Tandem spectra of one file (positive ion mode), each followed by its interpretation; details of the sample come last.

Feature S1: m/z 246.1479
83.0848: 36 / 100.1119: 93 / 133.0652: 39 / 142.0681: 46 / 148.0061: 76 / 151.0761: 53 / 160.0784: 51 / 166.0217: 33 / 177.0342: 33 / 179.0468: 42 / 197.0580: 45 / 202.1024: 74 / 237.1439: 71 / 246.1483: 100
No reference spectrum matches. No formula scored well. Low-mass fragments fit 100.1119 C6H14N+, 83.0848 C6H11+. Elutes at 135 s.

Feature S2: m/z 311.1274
148.0048: 6 / 166.0150: 4 / 179.0492: 5 C13H7O+ / 181.0643: 6 C13H9O+ / 245.0980: 4 / 247.1117: 14 / 249.1553: 13 / 265.1217: 100 C18H17O2+ / 266.1242: 9 / 283.1318: 73 C18H19O3+ / 284.1337: 10 / 301.1426: 36 / 302.1492: 7 / 311.1274: 18 precursor
Ion formula probably C19H19O4+. Confidence 0.88. Elutes at 136 s.

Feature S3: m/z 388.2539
87.0439: 4 C4H7O2+ / 89.0593: 100 C4H9O2+ from *CCOCCO / 90.0631: 5 / 133.0849: 95 C6H13O3+ from *CCOCCOCCO / 134.0886: 5 / 177.1106: 27 C8H17O4+ from *CCOCCOCCOCCO / 221.1355: 4 / 327.2017: 3 / 371.2257: 11 C16H35O9+
[M+NH4]+ of C16H34O9, probably Octaethylene glycol, OCCOCCOCCOCCOCCOCCOCCOCCO. Confidence 0.90. Elutes at 184 s.
Possible structures for C16H34O9 [M+NH4]+ (probability): Octaethylene glycol, OCCOCCOCCOCCOCCOCCOCCOCCO: 90% | other: 10%

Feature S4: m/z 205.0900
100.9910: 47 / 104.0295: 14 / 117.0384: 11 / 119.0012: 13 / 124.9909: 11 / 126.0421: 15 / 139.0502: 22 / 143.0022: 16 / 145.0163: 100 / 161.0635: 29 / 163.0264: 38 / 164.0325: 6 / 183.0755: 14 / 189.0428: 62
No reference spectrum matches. No formula scored well. Elutes at 185 s.

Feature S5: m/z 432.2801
87.0439: 5 C4H7O2+ / 89.0593: 78 C4H9O2+ from *CCOCCO / 90.0628: 5 / 133.0851: 100 C6H13O3+ from *CCOCCOCCO / 134.0883: 6 / 177.1109: 33 C8H17O4+ from *CCOCCOCCOCCO / 221.1376: 4 C10H21O5+ from *CCOCCOCCOCCOCCO / 227.1028: 3 / 415.2536: 11
[M+NH4]+ of C18H38O10, probably Nonaethylene glycol, OCCOCCOCCOCCOCCOCCOCCOCCOCCO. Confidence 0.88. Elutes at 192 s.
Possible structures for C18H38O10 [M+NH4]+ (probability): Nonaethylene glycol, OCCOCCOCCOCCOCCOCCOCCOCCOCCO: 88% | other: 12%

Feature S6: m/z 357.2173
83.0861: 6 C6H11+ / 111.0431: 5 C6H7O2+ / 126.0916: 6 C7H12NO+ / 130.0639: 40 C9H8N+ / 131.0669: 6 / 182.1536: 14 C11H20NO+ / 183.1575: 7 / 210.1451: 11 / 213.1987: 9 / 229.1695: 9 C15H21N2+ / 322.2528: 4 / 340.2581: 11 / 357.2163: 100 precursor
Ion formula probably C21H29N2O3+. This scan alone may not settle the call. Confidence 0.69. Elutes at 197 s.

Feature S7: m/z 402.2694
89.0598: 74 C4H9O2+ / 103.0754: 100 C5H11O2+ from *CCOCCOC / 133.0856: 45 C6H13O3+ / 147.1003: 32 C7H15O3+ from *CCOCCOCCOC / 177.1102: 27 / 385.2426: 8 C17H37O9+
[M+NH4]+ of C17H36O9, probably COCCOCCOCCOCCOCCOCCOCCOCCO. Confidence 0.77. Elutes at 203 s.
Possible structures for C17H36O9 [M+NH4]+ (probability): COCCOCCOCCOCCOCCOCCOCCOCCO: 77% | other: 23%

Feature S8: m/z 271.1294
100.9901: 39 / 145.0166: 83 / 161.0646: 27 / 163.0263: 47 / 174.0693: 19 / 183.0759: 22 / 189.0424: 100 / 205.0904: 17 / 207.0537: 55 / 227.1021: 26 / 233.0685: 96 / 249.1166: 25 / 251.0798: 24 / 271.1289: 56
Likely calcium adduct ion: CaC9H24N2O3Na+. Confidence 0.55. Elutes at 205 s.

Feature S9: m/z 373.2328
100.0760: 4 / 100.1111: 15 C6H14N+ / 111.0440: 10 C6H7O2+ / 128.0696: 12 C6H10NO2+ / 140.0689: 8 / 182.1534: 69 C11H20NO+ / 183.1553: 8 / 210.1476: 100 C12H20NO2+ / 211.1513: 16 / 227.1743: 6 C12H23N2O2+ / 228.1582: 14 C12H22NO3+ from *CCCCCCNC(=O)CCCCC(=O)O / 245.1863: 6 / 337.2121: 8 / 355.2231: 4
[M+H]+ of C18H32N2O6, probably O=C(O)CCCCC(=O)NCCCCCCNC(=O)CCCCC(=O)O. Confidence 0.74. Elutes at 206 s.
Possible structures for C18H32N2O6 [M+H]+ (probability): O=C(O)CCCCC(=O)NCCCCCCNC(=O)CCCCC(=O)O: 74% | other: 26%

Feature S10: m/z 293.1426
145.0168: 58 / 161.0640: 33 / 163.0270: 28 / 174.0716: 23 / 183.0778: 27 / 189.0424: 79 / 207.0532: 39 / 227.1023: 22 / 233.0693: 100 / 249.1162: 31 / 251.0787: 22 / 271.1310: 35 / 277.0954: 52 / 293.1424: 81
Likely calcium adduct ion: CaC15H25O3+. Confidence 0.55. Elutes at 210 s.

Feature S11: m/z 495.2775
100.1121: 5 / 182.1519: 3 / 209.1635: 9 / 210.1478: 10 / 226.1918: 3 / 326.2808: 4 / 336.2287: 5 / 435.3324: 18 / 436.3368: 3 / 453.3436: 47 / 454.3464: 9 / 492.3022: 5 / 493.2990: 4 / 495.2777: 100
Ion formula C21H44NaO11+; adduct and structure open. This ion alone may not settle the call. Elutes at 216 s.

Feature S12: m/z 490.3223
89.0586: 92 C4H9O2+ / 103.0757: 78 C5H11O2+ from *CCOCCOC / 133.0843: 100 C6H13O3+ / 147.0998: 27 / 177.1116: 47 C8H17O4+ / 239.1535: 53 / 246.1511: 50 / 453.3476: 45 / 473.2806: 27 / 477.3095: 31 / 478.2960: 27
[M+NH4]+ of C21H44O11, probably COCCOCCOCCOCCOCCOCCOCCOCCOCCOCCO. This scan alone may not settle the call. Confidence 0.71. Elutes at 216 s.
Possible structures for C21H44O11 [M+NH4]+ (probability): COCCOCCOCCOCCOCCOCCOCCOCCOCCOCCO: 71% | other: 29%

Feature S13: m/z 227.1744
83.0488: 9 C5H7O+ / 83.0851: 13 C6H11+ / 100.1115: 100 C6H14N+ / 111.0436: 10 C6H7O2+ / 126.0905: 12 C7H12NO+ / 140.1062: 14 C8H14NO+ / 141.1135: 32 / 154.1217: 85 C9H16NO+ / 155.1250: 11 / 182.1531: 89 C11H20NO+ / 183.1553: 10 / 199.1794: 37 C11H23N2O+ / 209.1639: 11 C12H21N2O+ / 225.1589: 24
[M+H]+ of C12H22N2O2; best candidate, uncertain: 1,8-diazacyclotetradecane-2,7-dione, O=C1CCCCC(=O)NCCCCCCN1. Confidence 0.58. Elutes at 217 s.
Possible structures for C12H22N2O2 [M+H]+ (probability): 1,8-diazacyclotetradecane-2,7-dione, O=C1CCCCC(=O)NCCCCCCN1: 58% | other: 42%

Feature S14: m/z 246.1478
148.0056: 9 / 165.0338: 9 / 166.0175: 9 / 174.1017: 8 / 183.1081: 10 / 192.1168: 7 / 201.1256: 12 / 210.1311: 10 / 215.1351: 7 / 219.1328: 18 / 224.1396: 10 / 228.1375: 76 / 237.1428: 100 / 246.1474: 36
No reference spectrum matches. No formula scored well. Neutral losses: CH3NO to 201.1256. Low-mass fragments fit 174.1017 C10H12N3+. Elutes at 218 s.

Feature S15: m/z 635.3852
87.0438: 9 C4H7O2+ / 89.0592: 73 C4H9O2+ from *CCOCCO / 131.0690: 7 C6H11O3+ / 133.0849: 100 C6H13O3+ from *CCOCCOCCO / 134.0888: 7 / 175.0951: 4 / 177.1112: 42 C8H17O4+ from *CCOCCOCCOCCO / 178.1146: 3 / 221.1383: 6 C10H21O5+ from *CCOCCOCCOCCOCCO
[M+H]+ of C28H58O15, probably HO-PEG14-OH, OCCOCCOCCOCCOCCOCCOCCOCCOCCOCCOCCOCCOCCOCCO. Likely class: Organooxygen compounds. Confidence 0.82. Elutes at 219 s.
Possible structures for C28H58O15 [M+H]+ (probability): HO-PEG14-OH, OCCOCCOCCOCCOCCOCCOCCOCCOCCOCCOCCOCCOCCOCCO: 82% | other: 18%

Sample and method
Source given for the study: Marine Sediment
Mass spectrometer: impact
Material: marine reef sediment
Method: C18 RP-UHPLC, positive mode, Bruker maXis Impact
Extract: 50% methanol
Project: SEED Sediment Samples Dec 2018
